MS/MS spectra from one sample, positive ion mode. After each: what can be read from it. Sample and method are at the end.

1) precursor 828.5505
strong (>30%): 86.0965 [C5H12N+] 146.9818 [C2H5NaO4P+] 645.4847
medium (5-30%): 57.0705 [C4H9+] 81.0701 [C6H9+] 91.0544 [C7H7+] 104.1070 [C5H14NO+] 184.0739
weak (<5%): 67.0545 71.0733 79.0545 85.1013 [C6H13+] 95.0856 [C7H11+] 105.0702 513.2378 623.5081 646.4860 769.4800 [C43H71NaO8P+]
Result: Likely formula C46H80NO8P ([M+Na]+, ion C46H80NNaO8P+). Likely class: Glycerophospholipids. Estimated probability 0.82. Retention 389 s.

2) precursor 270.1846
strong (>30%): 270.1849 [C18H24NO+ (precursor)]
medium (5-30%): 135.0029 193.1460 [C12H19NO+•]
weak (<5%): 57.0702 [C4H9+] 69.0700 93.0703 95.0854 [C7H11+] 107.0852 109.1014 140.0680 145.9279 149.0955 [C10H13O+] 149.1332 178.1220 [C11H16NO+] 192.1380 [C12H18NO+] 194.1497 228.1379 [C15H18NO+] 241.1462 [C16H19NO+•]
Result: Ion formula probably C18H24NO+. A better scan would help confirm this. Estimated probability 0.83. Retention 390 s.

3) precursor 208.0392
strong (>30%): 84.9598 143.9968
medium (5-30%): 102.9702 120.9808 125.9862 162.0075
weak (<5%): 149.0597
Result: Reads as calcium adduct ion (CaC7H10N3O2+). Estimated probability 0.80. Retention 390 s.

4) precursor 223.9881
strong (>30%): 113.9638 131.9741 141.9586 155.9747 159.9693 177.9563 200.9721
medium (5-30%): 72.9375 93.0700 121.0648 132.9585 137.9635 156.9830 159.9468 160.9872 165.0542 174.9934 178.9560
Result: Likely inorganic or metal-containing ion. Estimated probability 0.80. Retention 391 s.

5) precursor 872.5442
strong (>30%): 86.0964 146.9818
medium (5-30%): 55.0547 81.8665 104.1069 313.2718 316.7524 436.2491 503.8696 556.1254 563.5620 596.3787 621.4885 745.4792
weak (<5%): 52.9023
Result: By mass alone: 104.1069 C5H14NO+, 86.0964 C5H12N+, 55.0547 C4H7+. Commonly read as 86.0964 (leucine or isoleucine immonium), though other structures fit. Formula: undetermined. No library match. Retention 391 s.

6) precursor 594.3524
strong (>30%): 104.1070 [C5H14NO+]
medium (5-30%): 86.0965 [C5H12N+] 146.9820 [C2H5NaO4P+] 535.2801 [C27H45NaO7P+] 594.3491 [C30H54NNaO7P+ (precursor)]
weak (<5%): 536.2821
Result: Tentatively the lipid LPC 22:4 (C30H54NO7P, [M+Na]+). Estimated probability 0.62. Retention 392 s.

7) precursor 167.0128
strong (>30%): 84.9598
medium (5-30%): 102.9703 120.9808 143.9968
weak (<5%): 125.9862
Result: Likely inorganic or metal-containing ion. Estimated probability 0.80. Retention 393 s.

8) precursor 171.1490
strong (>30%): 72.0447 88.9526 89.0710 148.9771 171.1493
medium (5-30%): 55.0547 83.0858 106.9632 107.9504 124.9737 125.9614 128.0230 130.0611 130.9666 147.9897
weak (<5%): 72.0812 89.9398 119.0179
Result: Likely formula C9H18N2O ([M+H]+, ion C9H19N2O+). Retention 394 s.

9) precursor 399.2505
strong (>30%): 55.0547 [C4H7+] 57.0703 [C4H9+] 83.0856 [C6H11+] 101.0961 [C6H13O+] 199.0730 [C6H16O5P+] 299.1613 [C12H28O6P+]
medium (5-30%): 59.0496 [C3H7O+] 98.9841 [H4O4P+] 124.9999 [C2H6O4P+] 143.0103 [C2H8O5P+] 337.2061 399.2513 [C18H40O7P+ (precursor)]
weak (<5%): 85.0281 86.0967 200.0762 243.1011 300.1656 319.1942
Result: [M+H]+ of C18H39O7P, probably Tri(butoxyethyl)phosphate, CCCCOCCOP(=O)(OCCOCCCC)OCCOCCCC. Likely class: Organic phosphoric acids and derivatives. Estimated probability 0.86. Retention 395 s.
Possible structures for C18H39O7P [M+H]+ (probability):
- Tri(butoxyethyl)phosphate, CCCCOCCOP(=O)(OCCOCCCC)OCCOCCCC, p=86%
- none of these, p=14%

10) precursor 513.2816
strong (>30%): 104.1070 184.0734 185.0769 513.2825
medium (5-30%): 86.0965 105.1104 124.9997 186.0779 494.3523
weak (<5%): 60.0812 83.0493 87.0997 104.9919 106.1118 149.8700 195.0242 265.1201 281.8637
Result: By mass alone: 104.1070 C5H14NO+, 86.0965 C5H12N+. Commonly read as 104.1070 (choline), though other structures fit. Formula: undetermined. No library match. Retention 395 s.

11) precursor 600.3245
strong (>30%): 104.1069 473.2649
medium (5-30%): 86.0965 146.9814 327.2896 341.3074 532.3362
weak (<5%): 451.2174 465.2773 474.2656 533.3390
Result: By mass alone: 104.1069 C5H14NO+, 86.0965 C5H12N+. Commonly read as 104.1069 (choline), 86.0965 (leucine or isoleucine immonium), though other structures fit. Formula: undetermined. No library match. Retention 396 s.

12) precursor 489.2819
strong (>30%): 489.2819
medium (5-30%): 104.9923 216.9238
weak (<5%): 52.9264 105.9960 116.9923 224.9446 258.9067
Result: Ion formula probably C26H42NaO7+. This ion alone may not settle the call. Retention 397 s.

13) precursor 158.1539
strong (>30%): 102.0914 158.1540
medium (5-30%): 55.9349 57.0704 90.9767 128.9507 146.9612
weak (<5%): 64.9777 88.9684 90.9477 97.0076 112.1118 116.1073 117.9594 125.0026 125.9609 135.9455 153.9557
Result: Likely formula C9H19NO ([M+H]+, ion C9H20NO+). Retention 398 s.

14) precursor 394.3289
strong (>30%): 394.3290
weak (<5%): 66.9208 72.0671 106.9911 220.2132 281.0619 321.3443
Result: Ion formula C22H45NNaO3+; adduct and structure open. This ion alone may not settle the call. Retention 399 s.

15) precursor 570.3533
strong (>30%): 104.1070 [C5H14NO+] 511.2805 [C25H45NaO7P+]
medium (5-30%): 86.0965 [C5H12N+] 146.9821 [C2H5NaO4P+] 570.3525 [C28H54NNaO7P+ (precursor)]
weak (<5%): 90.9763 512.2811
Result: Tentatively the lipid LPC 20:2 (C28H54NO7P, [M+Na]+). Estimated probability 0.54. Retention 400 s.

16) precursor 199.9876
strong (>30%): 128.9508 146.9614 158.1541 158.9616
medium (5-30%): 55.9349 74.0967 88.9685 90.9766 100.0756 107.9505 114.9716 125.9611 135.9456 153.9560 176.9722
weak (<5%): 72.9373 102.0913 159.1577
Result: Likely inorganic or metal-containing ion. Estimated probability 0.80. Retention 400 s.

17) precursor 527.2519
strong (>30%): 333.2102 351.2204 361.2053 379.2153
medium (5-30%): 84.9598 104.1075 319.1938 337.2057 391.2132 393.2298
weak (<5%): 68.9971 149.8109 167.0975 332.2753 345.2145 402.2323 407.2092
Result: Mass differences fit C6H8O6 to 351.2204. By mass alone: 104.1075 C5H14NO+. Formula: undetermined. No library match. Retention 401 s.

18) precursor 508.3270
strong (>30%): 104.1071 [C5H14NO+]
medium (5-30%): 86.0966 [C5H12N+] 90.9766 140.0684 158.9637 184.0735 [C9H12O4+•]
weak (<5%): 60.0811 [C3H10N+] 74.9290 119.8629
Result: Ion formula probably C28H46NO7+. A better scan would help confirm this. Estimated probability 0.87. Retention 401 s.

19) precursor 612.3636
strong (>30%): 104.1070 [C5H14NO+]
medium (5-30%): 86.0965 [C5H12N+] 146.9818 [C2H5NaO4P+] 553.2888 [C27H47NaO8P+] 612.3628 [C30H56NNaO8P+ (precursor)]
weak (<5%): 105.1102 554.2897
Result: Probably PC 22:2, C30H56NO8P, as [M+Na]+. Estimated probability 0.88. Retention 401 s.

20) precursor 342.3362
strong (>30%): 163.0754 296.3304 [C20H42N+] 342.3372 [C21H44NO2+ (precursor)]
medium (5-30%): 72.0810 [C4H10N+] 105.0335 240.2680 [C16H34N+] 297.3333
weak (<5%): 57.0705 [C4H9+] 71.0860 79.8695 82.9452 86.0968 90.9767 218.0810 261.7627 301.0739
Result: Tentatively 2-(hexadecylamino)-3-methylbutanoic acid, CCCCCCCCCCCCCCCCNC(C(=O)O)C(C)C or a related isomer (C21H43NO2, [M+H]+). Likely class: Carboxylic acids and derivatives. Estimated probability 0.69. Retention 402 s.
Possible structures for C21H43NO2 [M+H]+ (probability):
- 2-(hexadecylamino)-3-methylbutanoic acid, CCCCCCCCCCCCCCCCNC(C(=O)O)C(C)C, p=69%
- CCCCCCCCCCCCCCCNC(C(=O)O)C(C)CC, p=12%
- none of these, p=19%

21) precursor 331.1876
strong (>30%): 149.0601 [C9H9O2+] 275.1251 [C14H20NaO4+] 331.1869 [C18H28NaO4+ (precursor)]
medium (5-30%): 276.1277
weak (<5%): 88.9697 90.9765 107.0190 151.8777
Result: Ion formula probably C18H28NaO4+. A better scan would help confirm this. Estimated probability 0.88. Retention 404 s.

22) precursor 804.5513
strong (>30%): 86.0965 [C5H12N+] 146.9818 [C2H5NaO4P+] 621.4860
medium (5-30%): 57.0704 [C4H9+] 67.0546 [C5H7+] 71.0858 [C5H11+] 81.0700 [C6H9+] 91.0543 [C7H7+] 95.0855 [C7H11+] 184.0733 313.2733 [C19H37O3+] 622.4890 745.4794 [C41H71NaO8P+]
weak (<5%): 71.0732 85.1011 105.0701 109.1014 119.0855
Result: Tentatively the lipid PC 36:4 (C44H80NO8P, [M+Na]+). Estimated probability 0.59. Retention 405 s.

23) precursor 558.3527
strong (>30%): 104.1070 [C5H14NO+] 499.2789 [C24H45NaO7P+]
medium (5-30%): 86.0965 [C5H12N+] 146.9816 [C2H5NaO4P+] 353.3032 [C20H42NaO3+] 558.3538 [C27H54NNaO7P+ (precursor)]
weak (<5%): 500.2859
Result: Tentatively the lipid LPC 19:1 (C27H54NO7P, [M+Na]+). Estimated probability 0.51. Retention 405 s.

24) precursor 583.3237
strong (>30%): 155.0103 [C3H8O5P+] 341.3054 [C21H41O3+]
medium (5-30%): 57.0704 [C4H9+] 71.0857 [C5H11+] 85.1011 [C6H13+] 95.0855 [C7H11+] 98.9842 [H4O4P+] 109.1012 [C8H13+] 184.0733 [C9H12O4+•]
weak (<5%): 69.0702 81.0700 [C6H9+] 83.0855 97.1010 109.0285 111.1173 317.0629 342.3081 421.2700
Result: Probably LPI 18:0, C27H53O12P, as [M+H-H2O]+. Estimated probability 0.81. Retention 406 s.

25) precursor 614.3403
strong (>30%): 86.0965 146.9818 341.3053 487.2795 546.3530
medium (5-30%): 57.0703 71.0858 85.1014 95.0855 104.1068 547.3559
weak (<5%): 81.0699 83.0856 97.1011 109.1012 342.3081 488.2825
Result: By mass alone: 104.1068 C5H14NO+, 95.0855 C7H11+, 86.0965 C5H12N+, 85.1014 C6H13+, 71.0858 C5H11+, 57.0703 C4H9+. Commonly read as 86.0965 (leucine or isoleucine immonium), though other structures fit. Formula: undetermined. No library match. Retention 408 s.
